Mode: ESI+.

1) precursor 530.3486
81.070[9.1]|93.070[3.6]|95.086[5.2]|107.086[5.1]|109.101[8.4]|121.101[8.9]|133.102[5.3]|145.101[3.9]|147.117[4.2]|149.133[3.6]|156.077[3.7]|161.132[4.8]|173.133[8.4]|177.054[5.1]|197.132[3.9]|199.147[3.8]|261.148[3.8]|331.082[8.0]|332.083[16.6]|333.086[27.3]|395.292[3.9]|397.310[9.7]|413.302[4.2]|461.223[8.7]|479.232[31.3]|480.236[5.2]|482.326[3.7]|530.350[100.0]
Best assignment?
Ion formula probably C28H52NO6S+. A better scan would help confirm this. Eluted at 3.8 min.
Fragment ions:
- 530.350 C28H52NO6S+ (precursor)
- 397.310 C27H41O2+
- 395.292 C27H39O2+
- 261.148 C16H21O3+
- 199.147 C15H19+
- 197.132 C15H17+
- 177.054 C10H9O3+
- 173.133 C13H17+
- 161.132 C12H17+
- 149.133 C11H17+
- 147.117 C11H15+
- 145.101 C11H13+
- 109.101 C8H13+
- 107.086 C8H11+
- 95.086 C7H11+
- 93.070 C7H9+
- 81.070 C6H9+

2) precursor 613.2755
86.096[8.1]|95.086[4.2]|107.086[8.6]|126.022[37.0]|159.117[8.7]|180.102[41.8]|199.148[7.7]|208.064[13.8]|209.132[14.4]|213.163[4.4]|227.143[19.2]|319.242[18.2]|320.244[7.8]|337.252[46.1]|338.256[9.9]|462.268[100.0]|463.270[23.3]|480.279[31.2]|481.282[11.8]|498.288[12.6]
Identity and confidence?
By mass alone: 159.117 C12H15+, 107.086 C8H11+, 86.096 C5H12N+. Eluted at 3.8 min.

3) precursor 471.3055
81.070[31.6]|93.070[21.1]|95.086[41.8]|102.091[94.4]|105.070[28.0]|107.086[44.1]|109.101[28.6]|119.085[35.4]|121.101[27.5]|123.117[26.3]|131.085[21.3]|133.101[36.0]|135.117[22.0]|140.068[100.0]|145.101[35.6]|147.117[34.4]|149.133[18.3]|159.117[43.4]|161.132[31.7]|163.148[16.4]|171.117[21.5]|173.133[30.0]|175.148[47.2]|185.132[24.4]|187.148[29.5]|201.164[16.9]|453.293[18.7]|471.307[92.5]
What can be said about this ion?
By mass alone: 173.133 C13H17+, 171.117 C13H15+, 163.148 C12H19+, 161.132 C12H17+, 159.117 C12H15+, 149.133 C11H17+, 147.117 C11H15+, 145.101 C11H13+, 135.117 C10H15+, 131.085 C10H11+, 123.117 C9H15+, 119.085 C9H11+, 109.101 C8H13+, 107.086 C8H11+, 105.070 C8H9+, 95.086 C7H11+, 93.070 C7H9+, 81.070 C6H9+. Eluted at 3.8 min.

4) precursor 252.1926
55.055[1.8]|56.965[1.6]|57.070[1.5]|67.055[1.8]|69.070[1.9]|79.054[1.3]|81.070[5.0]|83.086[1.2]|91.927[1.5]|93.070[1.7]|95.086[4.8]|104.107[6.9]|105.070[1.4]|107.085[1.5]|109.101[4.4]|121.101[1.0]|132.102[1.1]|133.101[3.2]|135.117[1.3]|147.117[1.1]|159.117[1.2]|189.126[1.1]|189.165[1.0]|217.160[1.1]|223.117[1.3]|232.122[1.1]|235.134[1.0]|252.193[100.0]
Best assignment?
Ion formula probably C13H27NNaO2+. Eluted at 3.8 min.
Fragment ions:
- 252.193 C13H27NNaO2+ (precursor)
- 147.117 C11H15+
- 135.117 C10H15+
- 132.102 C6H14NO2+
- 109.101 C8H13+
- 107.085 C8H11+
- 105.070 C8H9+
- 104.107 C5H14NO+
- 95.086 C7H11+
- 93.070 C7H9+
- 83.086 C6H11+
- 81.070 C6H9+
- 79.054 C6H7+
- 69.070 C5H9+
- 67.055 C5H7+
- 57.070 C4H9+
- 55.055 C4H7+

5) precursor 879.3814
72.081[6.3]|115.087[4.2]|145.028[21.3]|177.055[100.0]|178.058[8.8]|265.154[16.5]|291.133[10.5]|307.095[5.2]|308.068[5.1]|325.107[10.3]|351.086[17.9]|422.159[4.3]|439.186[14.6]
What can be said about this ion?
Likely formula C48H54N4O12 ([M+H]+, ion C48H55N4O12+). Eluted at 3.8 min.
Fragment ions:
- 439.186 C24H27N2O6+
- 422.159 C24H24NO6+
- 291.133 C15H19N2O4+
- 265.154 C14H21N2O3+
- 177.055 C10H9O3+
- 145.028 C9H5O2+
- 115.087 C5H11N2O+
- 72.081 C4H10N+

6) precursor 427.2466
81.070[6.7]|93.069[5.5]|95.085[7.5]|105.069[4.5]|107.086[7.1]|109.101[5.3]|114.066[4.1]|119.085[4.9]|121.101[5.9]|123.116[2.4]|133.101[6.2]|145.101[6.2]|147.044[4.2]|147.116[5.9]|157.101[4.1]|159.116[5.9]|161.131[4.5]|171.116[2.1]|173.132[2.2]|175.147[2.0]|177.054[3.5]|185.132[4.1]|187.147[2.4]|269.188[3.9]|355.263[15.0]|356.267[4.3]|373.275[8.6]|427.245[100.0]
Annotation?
By mass alone: 173.132 C13H17+, 171.116 C13H15+, 157.101 C12H13+, 147.116 C11H15+, 145.101 C11H13+, 123.116 C9H15+, 119.085 C9H11+, 114.066 C4H8N3O+, 109.101 C8H13+, 107.086 C8H11+, 105.069 C8H9+, 95.085 C7H11+, 93.069 C7H9+, 81.070 C6H9+. Eluted at 3.8 min.

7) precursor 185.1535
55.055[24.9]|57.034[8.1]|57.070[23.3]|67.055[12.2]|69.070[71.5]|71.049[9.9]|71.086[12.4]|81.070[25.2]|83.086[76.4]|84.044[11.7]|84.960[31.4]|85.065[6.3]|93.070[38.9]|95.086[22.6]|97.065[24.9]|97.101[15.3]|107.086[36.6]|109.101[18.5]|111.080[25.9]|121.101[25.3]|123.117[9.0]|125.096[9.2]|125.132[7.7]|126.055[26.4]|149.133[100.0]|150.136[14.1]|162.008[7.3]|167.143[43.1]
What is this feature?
[M+H]+ of C11H20O2; probably delta-Undecalactone, CCCCCCC1CCCC(=O)O1 or a near isomer. Eluted at 3.8 min.
Fragment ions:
- 167.143 C11H19O+
- 149.133 C11H17+
- 125.132 C9H17+
- 125.096 C8H13O+
- 123.117 C9H15+
- 111.080 C7H11O+
- 109.101 C8H13+
- 107.086 C8H11+
- 97.101 C7H13+
- 97.065 C6H9O+
- 95.086 C7H11+
- 93.070 C7H9+
- 85.065 C5H9O+
- 83.086 C6H11+
- 81.070 C6H9+
- 71.086 C5H11+
- 71.049 C4H7O+
- 69.070 C5H9+
- 67.055 C5H7+
- 57.070 C4H9+
- 57.034 C3H5O+
- 55.055 C4H7+
Candidates, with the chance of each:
- delta-Undecalactone, CCCCCCC1CCCC(=O)O1 as [M+H]+, p=31%
- 11-hydroxyundecanoic acid, O=C(O)CCCCCCCCCCO as [M+H-H2O]+, p=6%
- CCCCCCC1(C)CCC(=O)O1 as [M+H]+, p=4%
- none of these, p=59%

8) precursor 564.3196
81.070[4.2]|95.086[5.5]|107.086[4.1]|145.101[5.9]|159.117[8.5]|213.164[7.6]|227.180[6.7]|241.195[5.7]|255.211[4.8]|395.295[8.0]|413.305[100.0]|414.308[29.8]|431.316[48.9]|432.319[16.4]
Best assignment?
Likely formula C27H46O9S ([M+NH4]+, ion C27H50NO9S+). Eluted at 3.8 min.

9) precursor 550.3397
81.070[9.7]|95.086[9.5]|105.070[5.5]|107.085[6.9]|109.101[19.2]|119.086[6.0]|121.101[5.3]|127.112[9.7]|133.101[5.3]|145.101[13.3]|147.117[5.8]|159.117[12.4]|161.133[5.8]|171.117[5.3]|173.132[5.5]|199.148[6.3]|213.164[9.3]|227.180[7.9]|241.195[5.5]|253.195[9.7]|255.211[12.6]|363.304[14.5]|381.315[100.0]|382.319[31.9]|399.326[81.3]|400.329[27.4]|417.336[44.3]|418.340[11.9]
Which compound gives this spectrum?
Composition C27H52NO8S+; not identified further. Eluted at 3.8 min.

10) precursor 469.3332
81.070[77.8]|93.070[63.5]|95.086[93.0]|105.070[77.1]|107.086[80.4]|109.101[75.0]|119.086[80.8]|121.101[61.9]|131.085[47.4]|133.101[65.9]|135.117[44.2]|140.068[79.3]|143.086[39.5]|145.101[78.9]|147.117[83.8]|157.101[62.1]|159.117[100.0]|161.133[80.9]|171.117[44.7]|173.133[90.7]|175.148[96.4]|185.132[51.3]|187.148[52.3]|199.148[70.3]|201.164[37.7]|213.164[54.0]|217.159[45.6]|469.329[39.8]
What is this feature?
By mass alone: 173.133 C13H17+, 171.117 C13H15+, 161.133 C12H17+, 159.117 C12H15+, 157.101 C12H13+, 147.117 C11H15+, 145.101 C11H13+, 143.086 C11H11+, 135.117 C10H15+, 131.085 C10H11+, 119.086 C9H11+, 109.101 C8H13+, 107.086 C8H11+, 105.070 C8H9+, 95.086 C7H11+, 93.070 C7H9+, 81.070 C6H9+. Eluted at 3.9 min.

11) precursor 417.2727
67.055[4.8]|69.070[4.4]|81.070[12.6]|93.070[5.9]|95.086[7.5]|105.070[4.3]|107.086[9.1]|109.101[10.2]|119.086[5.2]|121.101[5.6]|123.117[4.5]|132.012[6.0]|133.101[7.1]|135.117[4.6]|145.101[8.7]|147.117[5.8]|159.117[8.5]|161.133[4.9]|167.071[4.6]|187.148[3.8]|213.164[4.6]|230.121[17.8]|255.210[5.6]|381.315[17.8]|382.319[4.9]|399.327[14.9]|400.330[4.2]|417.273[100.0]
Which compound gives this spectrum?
Likely formula C22H38N2O4 ([M+Na]+, ion C22H38N2NaO4+). This ion alone may not settle the call. Eluted at 3.9 min.
Fragment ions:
- 417.273 C22H38N2NaO4+ (precursor)
- 255.210 C19H27+
- 213.164 C16H21+
- 187.148 C14H19+
- 167.071 C9H11O3+
- 161.133 C12H17+
- 159.117 C12H15+
- 147.117 C11H15+
- 145.101 C11H13+
- 135.117 C10H15+
- 123.117 C9H15+
- 119.086 C9H11+
- 109.101 C8H13+
- 107.086 C8H11+
- 105.070 C8H9+
- 95.086 C7H11+
- 93.070 C7H9+
- 81.070 C6H9+
- 69.070 C5H9+
- 67.055 C5H7+

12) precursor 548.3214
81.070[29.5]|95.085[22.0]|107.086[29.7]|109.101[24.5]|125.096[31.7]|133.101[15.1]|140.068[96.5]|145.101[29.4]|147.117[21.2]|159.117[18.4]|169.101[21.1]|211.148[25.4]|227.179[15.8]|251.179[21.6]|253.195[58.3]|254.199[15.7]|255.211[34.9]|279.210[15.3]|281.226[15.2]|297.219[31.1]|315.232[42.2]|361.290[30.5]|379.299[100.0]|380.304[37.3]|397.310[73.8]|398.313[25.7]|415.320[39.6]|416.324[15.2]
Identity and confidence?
Ion formula probably C27H50NO8S+. Likely class: Steroids and steroid derivatives. Eluted at 3.9 min.
Fragment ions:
- 281.226 C21H29+
- 279.210 C21H27+
- 255.211 C19H27+
- 253.195 C19H25+
- 251.179 C19H23+
- 227.179 C17H23+
- 211.148 C16H19+
- 169.101 C13H13+
- 159.117 C12H15+
- 147.117 C11H15+
- 145.101 C11H13+
- 125.096 C8H13O+
- 109.101 C8H13+
- 107.086 C8H11+
- 95.085 C7H11+
- 81.070 C6H9+

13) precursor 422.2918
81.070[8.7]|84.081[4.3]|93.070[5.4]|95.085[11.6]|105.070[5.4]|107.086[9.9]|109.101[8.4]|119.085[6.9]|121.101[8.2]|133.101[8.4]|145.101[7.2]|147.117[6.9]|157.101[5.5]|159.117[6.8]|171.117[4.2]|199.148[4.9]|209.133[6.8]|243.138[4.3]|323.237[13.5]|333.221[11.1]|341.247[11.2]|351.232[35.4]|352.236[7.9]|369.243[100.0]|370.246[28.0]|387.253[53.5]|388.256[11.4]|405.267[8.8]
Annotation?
Tentatively 3a-7,12-diketo-cholanic-acid, CC(CCC(=O)O)C1CCC2C3C(=O)CC4CC(O)CCC4(C)C3CC(=O)C12C or a related isomer (C24H36O5, [M+NH4]+). Likely class: Steroids and steroid derivatives. Eluted at 3.9 min.
Fragment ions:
- 387.253 C24H35O4+
- 369.243 C24H33O3+
- 351.232 C24H31O2+
- 341.247 C23H33O2+
- 333.221 C24H29O+
- 323.237 C23H31O+
- 209.133 C16H17+
- 199.148 C15H19+
- 171.117 C13H15+
- 159.117 C12H15+
- 157.101 C12H13+
- 147.117 C11H15+
- 145.101 C11H13+
- 119.085 C9H11+
- 109.101 C8H13+
- 107.086 C8H11+
- 105.070 C8H9+
- 95.085 C7H11+
- 93.070 C7H9+
- 81.070 C6H9+
Candidates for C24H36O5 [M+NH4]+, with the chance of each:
- 3a-7,12-diketo-cholanic-acid, CC(CCC(=O)O)C1CCC2C3C(=O)CC4CC(O)CCC4(C)C3CC(=O)C12C, p=34%
- 3alpha-Hydroxy-1,7-dioxo-5beta-cholan-24-oic Acid, CC(CCC(=O)O)C1CCC2C3C(=O)CC4CC(O)CC(=O)C4(C)C3CCC12C, p=5%
- CC(CCC(=O)O)C1CCC2C3CC(=O)C4CC(=O)CCC4(C)C3CC(O)C12C, p=3%
- none of these, p=58%

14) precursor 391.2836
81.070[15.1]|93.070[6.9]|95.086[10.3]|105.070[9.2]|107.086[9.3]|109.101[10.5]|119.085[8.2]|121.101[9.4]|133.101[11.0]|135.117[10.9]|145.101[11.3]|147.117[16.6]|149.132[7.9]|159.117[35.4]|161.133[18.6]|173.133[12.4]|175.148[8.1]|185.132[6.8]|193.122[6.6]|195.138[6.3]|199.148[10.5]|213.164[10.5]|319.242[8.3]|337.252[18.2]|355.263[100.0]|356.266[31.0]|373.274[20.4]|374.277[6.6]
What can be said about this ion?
[M+H-H2O]+ of C24H40O5; probably cholic acid, CC(CCC(=O)O)C1CCC2C3C(O)CC4CC(O)CCC4(C)C3CC(O)C12C or a near isomer. Likely class: Steroids and steroid derivatives. Eluted at 3.9 min.
Fragment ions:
- 373.274 C24H37O3+
- 355.263 C24H35O2+
- 337.252 C24H33O+
- 319.242 C24H31+
- 213.164 C16H21+
- 199.148 C15H19+
- 195.138 C12H19O2+
- 193.122 C12H17O2+
- 185.132 C14H17+
- 175.148 C13H19+
- 173.133 C13H17+
- 161.133 C12H17+
- 159.117 C12H15+
- 149.132 C11H17+
- 147.117 C11H15+
- 145.101 C11H13+
- 135.117 C10H15+
- 119.085 C9H11+
- 109.101 C8H13+
- 107.086 C8H11+
- 105.070 C8H9+
- 95.086 C7H11+
- 93.070 C7H9+
- 81.070 C6H9+
Candidates, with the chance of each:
- cholic acid, CC(CCC(=O)O)C1CCC2C3C(O)CC4CC(O)CCC4(C)C3CC(O)C12C as [M+H-H2O]+, p=35%
- CC(CCC(=O)O)C1CCC2C3CCC4CC(O)CCC4(C)C34OC4CC12C as [M+H]+, p=4%
- 3beta-Hydroxy-11-oxo-5beta-cholan-24-oic Acid, CC(CCC(=O)O)C1CCC2C3CCC4CC(O)CCC4(C)C3C(=O)CC12C as [M+H]+, p=4%
- CC(CCC(=O)O)C1CCC2C3C(O)CC4CC(O)CCC4(C)C3C(O)CC12C as [M+H-H2O]+, p=4%
- 3alpha,12alpha,15alpha-Trihydroxy-5beta-cholan-24-oic Acid, CC(CCC(=O)O)C1CC(O)C2C3CCC4CC(O)CCC4(C)C3CC(O)C12C as [M+H-H2O]+, p=4%
- none of these, p=49%

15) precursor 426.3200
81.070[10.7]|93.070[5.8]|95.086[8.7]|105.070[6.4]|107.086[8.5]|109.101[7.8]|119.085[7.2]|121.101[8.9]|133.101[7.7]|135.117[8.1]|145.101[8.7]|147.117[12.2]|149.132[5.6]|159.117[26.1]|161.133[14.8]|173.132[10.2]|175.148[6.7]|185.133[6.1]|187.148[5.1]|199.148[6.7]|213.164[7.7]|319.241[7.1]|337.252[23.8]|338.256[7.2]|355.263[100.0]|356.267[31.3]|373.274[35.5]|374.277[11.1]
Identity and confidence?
[M+NH4]+ of C24H40O5, probably Muricholic acid, CC(CCC(=O)O)C1CCC2C3C(O)C(O)C4CC(O)CCC4(C)C3CCC12C. Likely class: Steroids and steroid derivatives. Eluted at 3.9 min.
Fragment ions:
- 373.274 C24H37O3+
- 355.263 C24H35O2+
- 337.252 C24H33O+
- 213.164 C16H21+
- 199.148 C15H19+
- 187.148 C14H19+
- 185.133 C14H17+
- 175.148 C13H19+
- 173.132 C13H17+
- 161.133 C12H17+
- 159.117 C12H15+
- 149.132 C11H17+
- 147.117 C11H15+
- 145.101 C11H13+
- 135.117 C10H15+
- 119.085 C9H11+
- 109.101 C8H13+
- 107.086 C8H11+
- 105.070 C8H9+
- 95.086 C7H11+
- 93.070 C7H9+
- 81.070 C6H9+
Candidates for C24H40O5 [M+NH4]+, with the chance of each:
- Muricholic acid, CC(CCC(=O)O)C1CCC2C3C(O)C(O)C4CC(O)CCC4(C)C3CCC12C, p=73%
- CC(CCC(=O)O)C1CCC2C3C(O)CC4CC(O)CCC4(C)C3C(O)CC12C, p=5%
- none of these, p=22%

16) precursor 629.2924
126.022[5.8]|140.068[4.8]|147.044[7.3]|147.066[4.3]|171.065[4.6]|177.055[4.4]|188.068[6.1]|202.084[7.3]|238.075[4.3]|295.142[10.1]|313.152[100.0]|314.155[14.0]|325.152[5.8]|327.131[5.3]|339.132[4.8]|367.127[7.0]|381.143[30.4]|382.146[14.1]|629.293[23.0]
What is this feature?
Likely formula C33H42N4O7 ([M+Na]+, ion C33H42N4NaO7+). Likely class: Tetrapyrroles and derivatives. Eluted at 3.9 min.
Fragment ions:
- 629.293 C33H42N4NaO7+ (precursor)
- 202.084 C10H13NNaO2+
- 188.068 C9H11NNaO2+
- 177.055 C10H9O3+
- 171.065 C8H11O4+
- 147.044 C9H7O2+
- 140.068 C5H11NNaO2+

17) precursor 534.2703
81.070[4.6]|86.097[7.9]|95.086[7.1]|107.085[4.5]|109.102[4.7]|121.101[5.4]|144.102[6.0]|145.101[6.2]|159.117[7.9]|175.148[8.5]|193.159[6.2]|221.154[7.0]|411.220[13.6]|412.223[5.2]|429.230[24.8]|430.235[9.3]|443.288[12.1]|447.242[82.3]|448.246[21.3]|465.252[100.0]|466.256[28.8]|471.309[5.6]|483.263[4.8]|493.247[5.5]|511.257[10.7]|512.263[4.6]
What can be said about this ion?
By mass alone: 159.117 C12H15+, 145.101 C11H13+, 95.086 C7H11+, 86.097 C5H12N+. Eluted at 3.9 min.

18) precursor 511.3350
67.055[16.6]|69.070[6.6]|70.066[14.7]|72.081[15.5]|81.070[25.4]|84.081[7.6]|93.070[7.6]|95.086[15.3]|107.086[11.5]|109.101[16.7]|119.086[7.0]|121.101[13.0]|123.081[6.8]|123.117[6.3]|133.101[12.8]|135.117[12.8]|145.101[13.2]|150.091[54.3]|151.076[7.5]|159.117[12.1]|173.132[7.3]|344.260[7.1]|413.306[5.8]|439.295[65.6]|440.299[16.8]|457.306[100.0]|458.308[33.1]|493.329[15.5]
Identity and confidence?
Ion formula probably C27H47N2O7+. A better scan would help confirm this. Eluted at 3.9 min.
Fragment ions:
- 493.329 C27H45N2O6+
- 457.306 C27H41N2O4+
- 439.295 C27H39N2O3+
- 344.260 C22H34NO2+
- 173.132 C13H17+
- 159.117 C12H15+
- 151.076 C9H11O2+
- 150.091 C9H12NO+
- 145.101 C11H13+
- 135.117 C10H15+
- 123.117 C9H15+
- 123.081 C8H11O+
- 119.086 C9H11+
- 109.101 C8H13+
- 107.086 C8H11+
- 95.086 C7H11+
- 93.070 C7H9+
- 84.081 C5H10N+
- 81.070 C6H9+
- 72.081 C4H10N+
- 70.066 C4H8N+
- 69.070 C5H9+
- 67.055 C5H7+

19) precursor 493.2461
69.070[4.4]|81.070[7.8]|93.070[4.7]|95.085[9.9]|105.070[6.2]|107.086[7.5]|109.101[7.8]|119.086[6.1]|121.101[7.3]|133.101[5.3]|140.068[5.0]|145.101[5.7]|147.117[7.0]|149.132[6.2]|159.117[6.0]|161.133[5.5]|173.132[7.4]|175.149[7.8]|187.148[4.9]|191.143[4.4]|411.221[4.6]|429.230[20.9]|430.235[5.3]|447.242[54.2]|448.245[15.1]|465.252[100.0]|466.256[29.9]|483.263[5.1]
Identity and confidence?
Ion formula probably C26H37O9+. A better scan would help confirm this. Eluted at 3.9 min.

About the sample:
Sample origin: Mus musculus
Acquired on: Q Exactive
Preparation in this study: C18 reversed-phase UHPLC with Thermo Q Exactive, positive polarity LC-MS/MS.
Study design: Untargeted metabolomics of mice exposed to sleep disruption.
Treatment: sleep disruption (group not specified)
Method: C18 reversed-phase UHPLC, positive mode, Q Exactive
Strain: C57BL/6N
Project: ONR MouseStudy
